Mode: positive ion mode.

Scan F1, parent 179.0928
95.0608[27](C5H7N2+) 96.0560[8](C4H6N3+) 97.0764[13](C5H9N2+) 110.0716[18](C5H8N3+) 111.0919[8](C6H11N2+) 112.0873[12](C5H10N3+) 116.9720[10] 119.0492[8] 122.0714[10](C6H8N3+) 136.0869[20](C7H10N3+) 137.0821[100](C6H9N4+) 137.1058[7] 138.0865[6] 138.1022[21] 139.0613[7](C5H7N4O+) 139.0978[12] 162.1023[10] 179.0927[23](C8H11N4O+ precursor)
ID: Ion C8H11N4O+, likely [M+H]+ of C8H10N4O; structure open. Retention time: 7.2 min.

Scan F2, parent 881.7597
81.0712[8] 83.0869[8] 87.0445[13](C4H7O2+) 95.0859[11](C7H11+) 97.1015[5](C7H13+) 99.0808[5](C6H11O+) 109.1015[5](C8H13+) 115.0756[8](C6H11O2+) 117.0925[12] 121.1027[5] 175.1327[6](C9H19O3+) 577.5184[10] 578.5193[5] 599.5004[12](C37H68NaO4+) 600.5048[7] 603.5354[5] 625.5159[7](C39H70NaO4+) 881.7551[100](C55H102NaO6+ precursor)
ID: Ion C55H102NaO6+, likely [M+Na]+ of C55H102O6; structure open. Likely class: Glycerolipids. A better scan would help confirm this. Retention time: 7.3 min.

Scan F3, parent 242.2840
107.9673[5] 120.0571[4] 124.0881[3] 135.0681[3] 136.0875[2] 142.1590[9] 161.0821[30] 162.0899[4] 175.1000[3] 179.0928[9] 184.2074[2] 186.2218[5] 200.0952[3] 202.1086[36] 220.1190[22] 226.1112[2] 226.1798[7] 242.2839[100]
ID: Ion formula probably C16H36N+. Retention time: 7.2 min.

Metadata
Organism listed for the study: Bike
Instrument: Q Exactive
Preparation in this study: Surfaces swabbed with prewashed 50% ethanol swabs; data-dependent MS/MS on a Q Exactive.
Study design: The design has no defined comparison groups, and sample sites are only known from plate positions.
Run details: extract: 50% ethanol swab; setting: bike and helmet surfaces; material: swab of bike, helmet or lock surface
Project: Wide MS Course Human Habitat Group 1
Accession: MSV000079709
